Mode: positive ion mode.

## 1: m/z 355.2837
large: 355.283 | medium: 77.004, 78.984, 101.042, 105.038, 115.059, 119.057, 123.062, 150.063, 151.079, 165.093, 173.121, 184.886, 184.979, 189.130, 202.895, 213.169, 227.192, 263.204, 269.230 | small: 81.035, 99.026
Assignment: Tentative composition C21H39O4+. A better scan would help confirm this. It comes off at 6.7 min.

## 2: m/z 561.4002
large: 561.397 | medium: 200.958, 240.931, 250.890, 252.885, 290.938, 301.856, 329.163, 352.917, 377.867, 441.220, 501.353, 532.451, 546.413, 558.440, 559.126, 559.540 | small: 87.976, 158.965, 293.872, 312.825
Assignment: Tentative composition C28H58NaO9+. A better scan would help confirm this. It comes off at 6.7 min.

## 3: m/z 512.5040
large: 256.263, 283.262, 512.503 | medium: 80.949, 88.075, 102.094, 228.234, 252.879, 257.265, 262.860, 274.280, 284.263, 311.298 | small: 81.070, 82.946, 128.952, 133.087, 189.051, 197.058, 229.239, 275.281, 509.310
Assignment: Ion formula C32H66NO3+; adduct and structure open. A better scan would help confirm this. It comes off at 6.7 min.
Fragment ions: 88.075 C4H10NO+; 256.263 C16H34NO+; 283.262 C18H35O2+; 512.503 C32H66NO3+ precursor

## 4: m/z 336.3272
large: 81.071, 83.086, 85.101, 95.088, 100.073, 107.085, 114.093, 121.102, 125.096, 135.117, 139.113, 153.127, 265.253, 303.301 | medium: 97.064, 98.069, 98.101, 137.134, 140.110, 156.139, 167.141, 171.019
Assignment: Tentative composition C22H42NO+. It comes off at 6.8 min.
Fragment ions: 83.086 C6H11+; 85.101 C6H13+; 107.085 C8H11+; 121.102 C9H13+; 125.096 C8H13O+; 135.117 C10H15+; 139.113 C9H15O+; 153.127 C10H17O+; 156.139 C9H18NO+; 265.253 C18H33O+ loss of C4H9N

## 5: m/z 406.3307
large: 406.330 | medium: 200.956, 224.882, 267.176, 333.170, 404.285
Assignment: Tentative composition C25H44NO3+. It comes off at 6.8 min.

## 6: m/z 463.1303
large: 223.063, 225.043, 226.043, 281.052, 299.062 | medium: 128.956, 149.046, 158.966, 167.055, 184.889, 207.035, 209.031, 224.066, 227.039, 228.021, 266.997, 282.050, 283.028, 284.035, 285.009, 300.064, 301.060
Assignment: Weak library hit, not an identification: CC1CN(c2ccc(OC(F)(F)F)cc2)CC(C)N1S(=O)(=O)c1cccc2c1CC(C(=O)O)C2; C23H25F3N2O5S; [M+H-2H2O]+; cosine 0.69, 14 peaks. It comes off at 6.8 min.

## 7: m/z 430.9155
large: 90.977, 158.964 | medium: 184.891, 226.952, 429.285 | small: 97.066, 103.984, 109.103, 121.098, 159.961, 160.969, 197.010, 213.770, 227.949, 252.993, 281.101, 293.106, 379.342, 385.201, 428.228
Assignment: Likely salt cluster ion: C6H6O12Na7+. It comes off at 6.8 min.

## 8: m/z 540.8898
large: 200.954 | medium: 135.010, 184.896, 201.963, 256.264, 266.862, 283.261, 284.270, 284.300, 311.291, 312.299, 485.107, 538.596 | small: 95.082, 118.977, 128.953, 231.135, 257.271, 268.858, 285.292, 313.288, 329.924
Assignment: Likely inorganic or metal-containing ion. A better scan would help confirm this. It comes off at 6.8 min.

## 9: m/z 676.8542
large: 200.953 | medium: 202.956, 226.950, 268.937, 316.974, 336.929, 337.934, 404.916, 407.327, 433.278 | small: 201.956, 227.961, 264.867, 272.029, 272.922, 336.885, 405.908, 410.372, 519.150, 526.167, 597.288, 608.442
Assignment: Likely inorganic or metal-containing ion. It comes off at 6.8 min.

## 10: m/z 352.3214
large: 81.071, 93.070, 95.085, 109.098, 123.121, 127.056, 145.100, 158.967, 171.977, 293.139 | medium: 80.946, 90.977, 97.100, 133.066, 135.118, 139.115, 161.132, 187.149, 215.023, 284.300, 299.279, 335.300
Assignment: Ion formula C22H42NO2+; adduct and structure open. It comes off at 6.9 min.

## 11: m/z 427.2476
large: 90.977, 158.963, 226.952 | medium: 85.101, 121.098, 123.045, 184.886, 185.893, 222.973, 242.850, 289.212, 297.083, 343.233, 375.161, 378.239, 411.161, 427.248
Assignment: Tentative composition C24H36NaO5+. A better scan would help confirm this. Some main peaks are unassigned, so the spectrum may be mixed. It comes off at 6.9 min.

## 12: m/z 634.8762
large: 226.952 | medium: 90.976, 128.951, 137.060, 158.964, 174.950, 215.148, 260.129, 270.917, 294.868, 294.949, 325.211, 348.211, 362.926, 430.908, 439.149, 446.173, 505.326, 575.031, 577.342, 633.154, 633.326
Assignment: Likely inorganic or metal-containing ion. A better scan would help confirm this. It comes off at 6.9 min.

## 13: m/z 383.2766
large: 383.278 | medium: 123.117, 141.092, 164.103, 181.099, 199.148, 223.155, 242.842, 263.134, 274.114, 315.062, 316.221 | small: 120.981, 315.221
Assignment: Tentative composition C22H39O5+. A better scan would help confirm this. It comes off at 6.9 min.

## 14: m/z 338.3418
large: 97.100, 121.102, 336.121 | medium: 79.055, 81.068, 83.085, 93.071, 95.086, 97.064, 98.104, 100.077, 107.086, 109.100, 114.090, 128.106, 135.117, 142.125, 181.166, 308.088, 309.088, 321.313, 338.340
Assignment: Ion formula C22H44NO+; adduct and structure open. It comes off at 6.9 min.

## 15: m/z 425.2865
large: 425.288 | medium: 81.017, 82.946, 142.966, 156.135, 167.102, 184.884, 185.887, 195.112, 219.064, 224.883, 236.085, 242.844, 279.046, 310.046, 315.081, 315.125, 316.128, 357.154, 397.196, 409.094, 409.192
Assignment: Tentative composition C22H42NaO6+. A better scan would help confirm this. It comes off at 6.9 min.

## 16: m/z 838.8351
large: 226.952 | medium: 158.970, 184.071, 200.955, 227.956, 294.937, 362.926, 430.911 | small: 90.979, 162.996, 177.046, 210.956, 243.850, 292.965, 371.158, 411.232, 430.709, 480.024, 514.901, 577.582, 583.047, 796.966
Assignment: Likely salt cluster ion: C12H12O24Na13+. It comes off at 7.0 min.

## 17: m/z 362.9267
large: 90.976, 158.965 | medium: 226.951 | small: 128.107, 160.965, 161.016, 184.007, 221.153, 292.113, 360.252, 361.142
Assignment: Likely inorganic or metal-containing ion. It comes off at 7.0 min.

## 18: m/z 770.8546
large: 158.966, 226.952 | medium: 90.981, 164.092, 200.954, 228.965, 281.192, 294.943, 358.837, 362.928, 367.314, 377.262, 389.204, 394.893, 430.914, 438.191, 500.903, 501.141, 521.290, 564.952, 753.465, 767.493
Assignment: Likely salt cluster ion: C11H7O18F6Na10+. A better scan would help confirm this. It comes off at 7.0 min.

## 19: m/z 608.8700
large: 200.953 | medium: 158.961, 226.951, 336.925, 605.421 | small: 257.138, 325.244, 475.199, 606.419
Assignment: Likely inorganic or metal-containing ion. It comes off at 7.0 min.

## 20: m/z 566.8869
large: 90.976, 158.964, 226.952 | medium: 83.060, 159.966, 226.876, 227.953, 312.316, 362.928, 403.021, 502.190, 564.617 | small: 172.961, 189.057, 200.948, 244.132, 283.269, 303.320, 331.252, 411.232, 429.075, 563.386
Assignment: Likely inorganic or metal-containing ion. It comes off at 7.0 min.

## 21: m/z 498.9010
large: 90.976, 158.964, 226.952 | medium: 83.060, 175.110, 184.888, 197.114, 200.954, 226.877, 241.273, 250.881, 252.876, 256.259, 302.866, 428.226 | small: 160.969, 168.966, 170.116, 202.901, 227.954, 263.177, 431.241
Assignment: Likely inorganic or metal-containing ion. It comes off at 7.0 min.

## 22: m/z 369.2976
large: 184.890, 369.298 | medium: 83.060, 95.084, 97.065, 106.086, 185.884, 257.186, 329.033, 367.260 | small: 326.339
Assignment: Fragments with one fitting formula: 106.086 C4H12NO2+, 83.060 C4H7N2+. It comes off at 7.0 min.

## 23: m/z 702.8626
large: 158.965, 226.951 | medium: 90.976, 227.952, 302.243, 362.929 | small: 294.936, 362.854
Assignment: Likely salt cluster ion: C7H14O21P2Na9+. It comes off at 7.0 min.

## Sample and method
Instrument: maXis
Method: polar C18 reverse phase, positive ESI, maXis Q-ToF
Run type: pooled QC
Study: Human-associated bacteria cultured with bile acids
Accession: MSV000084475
